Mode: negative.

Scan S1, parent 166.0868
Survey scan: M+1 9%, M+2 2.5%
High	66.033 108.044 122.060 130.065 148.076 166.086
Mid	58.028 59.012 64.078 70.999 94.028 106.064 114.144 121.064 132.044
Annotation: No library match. Formula: undetermined. Precursor loses H2O to 148.076, 2 H2O to 130.065, CH3NO to 121.064, C2H4O2 to 106.064. tR 3.8 min. Collision energy 32.5.

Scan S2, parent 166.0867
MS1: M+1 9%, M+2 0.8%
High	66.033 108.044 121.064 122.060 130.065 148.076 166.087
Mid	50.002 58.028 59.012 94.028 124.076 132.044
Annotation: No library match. Formula: undetermined. Precursor loses H2O to 148.076, 2 H2O to 130.065, C2H2O to 124.076, CH3NO to 121.064. tR 3.7 min. Collision energy 32.5.

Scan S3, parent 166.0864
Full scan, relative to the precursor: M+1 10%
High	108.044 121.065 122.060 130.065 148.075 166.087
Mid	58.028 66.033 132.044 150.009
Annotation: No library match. Formula: undetermined. Precursor loses H2O to 148.075, 2 H2O to 130.065, CH3NO to 121.065. tR 3.4 min. Collision energy 32.5.

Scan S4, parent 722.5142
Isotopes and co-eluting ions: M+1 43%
High	92.100 303.233 [C20H31O2-]
Mid	259.243 [C19H31-] 315.886 325.028
Annotation: C41H73NO7P-; most likely C41H74NO7P as [M-H]-. No structure assigned. Likely class: Glycerophospholipids. This scan alone may not settle the call. tR 3.5 min. Collision energy 32.5.

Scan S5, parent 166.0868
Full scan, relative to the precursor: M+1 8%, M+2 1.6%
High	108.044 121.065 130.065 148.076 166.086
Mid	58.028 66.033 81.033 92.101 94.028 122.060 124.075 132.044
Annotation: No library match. Formula: undetermined. Precursor loses H2O to 148.076, 2 H2O to 130.065, CH3NO to 121.065. tR 4.1 min. Collision energy 32.5.

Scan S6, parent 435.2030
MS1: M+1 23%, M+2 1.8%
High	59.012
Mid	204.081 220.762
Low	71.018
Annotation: Best ion formula, uncertain: C23H31O8-. tR 4.5 min. Collision energy 32.5.

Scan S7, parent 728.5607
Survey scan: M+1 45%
High	92.100 281.249 [C18H33O2-]
Mid	78.958 309.282
Low	73.936 85.952 90.022 140.011 [C2H7NO4P-] 164.947 270.735
Annotation: A weak lead: PE O-36:2, C41H80NO7P, [M-H]-. This scan alone may not settle the call. tR 3.6 min. Collision energy 32.5.

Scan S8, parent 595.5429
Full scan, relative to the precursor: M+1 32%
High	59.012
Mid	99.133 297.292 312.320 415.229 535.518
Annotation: C36H71N2O4-; most likely C34H68N2O2 as [M+CH3COO]-. No structure assigned. tR 3.5 min. Collision energy 32.5.

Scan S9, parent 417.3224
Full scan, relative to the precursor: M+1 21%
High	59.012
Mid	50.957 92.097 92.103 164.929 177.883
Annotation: Best ion formula, uncertain: C23H45O6-. This scan alone may not settle the call. tR 3.5 min. Collision energy 32.5.

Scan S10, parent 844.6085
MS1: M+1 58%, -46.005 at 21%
High	281.249 [C18H33O2-]
Mid	61.935 92.099 92.919 279.233 [C18H31O2-] 570.451 [C29H65NO7P-] 710.220
Annotation: Best ion formula, uncertain: C46H87NO10P-. Likely class: Glycerophospholipids. tR 3.6 min. Collision energy 32.5.

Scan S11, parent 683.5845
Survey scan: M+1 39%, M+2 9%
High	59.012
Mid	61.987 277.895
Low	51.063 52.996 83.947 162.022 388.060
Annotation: Best ion formula, uncertain: C41H79O7-. This scan alone may not settle the call. tR 3.7 min. Collision energy 32.5.

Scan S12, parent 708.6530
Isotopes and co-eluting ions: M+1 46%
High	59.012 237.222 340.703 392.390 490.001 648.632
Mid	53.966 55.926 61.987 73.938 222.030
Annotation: Composition C44H86NO5-; not identified further. This scan alone may not settle the call. tR 3.7 min. Collision energy 32.5.

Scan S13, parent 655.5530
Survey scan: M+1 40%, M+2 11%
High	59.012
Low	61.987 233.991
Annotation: Best ion formula, uncertain: C39H75O7-. This scan alone may not settle the call. tR 3.7 min. Collision energy 32.5.

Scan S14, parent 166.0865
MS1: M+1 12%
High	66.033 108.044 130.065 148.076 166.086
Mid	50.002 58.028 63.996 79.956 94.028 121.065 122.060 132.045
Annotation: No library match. Formula: undetermined. Precursor loses H2O to 148.076, 2 H2O to 130.065, CH3NO to 121.065. tR 3.6 min. Collision energy 32.5.

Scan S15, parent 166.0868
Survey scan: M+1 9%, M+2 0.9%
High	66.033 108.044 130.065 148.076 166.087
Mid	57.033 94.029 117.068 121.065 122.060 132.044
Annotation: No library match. Formula: undetermined. Precursor loses H2O to 148.076, 2 H2O to 130.065, CH3NO to 121.065. tR 4.3 min. Collision energy 32.5.

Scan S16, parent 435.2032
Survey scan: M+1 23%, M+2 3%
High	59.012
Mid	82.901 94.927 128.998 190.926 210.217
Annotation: Best ion formula, uncertain: C23H31O8-. This scan alone may not settle the call. tR 4.3 min. Collision energy 32.5.

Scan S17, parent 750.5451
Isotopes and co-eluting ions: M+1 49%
High	303.233 [C20H31O2-]
Mid	78.958 92.099 140.011 [C6H4O4-•] 196.037 [C5H11NO5P-] 259.243 [C19H31-] 267.269 [C18H35O-] 331.265 [C22H35O2-] 446.306 464.315 [C23H47NO6P-] 694.170
Low	61.987 107.877 224.925 225.182 287.753 306.056 436.529 479.481 731.889
Annotation: Likely the lipid PE O-38:5 (C43H78NO7P, [M-H]-). tR 3.5 min. Collision energy 32.5.

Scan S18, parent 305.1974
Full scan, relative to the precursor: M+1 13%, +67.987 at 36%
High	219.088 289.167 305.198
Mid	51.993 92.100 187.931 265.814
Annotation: Best ion formula, uncertain: C15H29O6-. This scan alone may not settle the call. tR 3.4 min. Collision energy 32.5.

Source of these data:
Source: Homo sapiens
Instrument: Thermo Q Exactive Orbitrap
Sample: material: melanoma cells; strain: A375; method: negative ion mode, C18 reversed phase; extract: methanol; chromatography: Reversed phase; Phenomenex Kinetex C18 (30 x 2.1mm,1.7 um)
Dataset: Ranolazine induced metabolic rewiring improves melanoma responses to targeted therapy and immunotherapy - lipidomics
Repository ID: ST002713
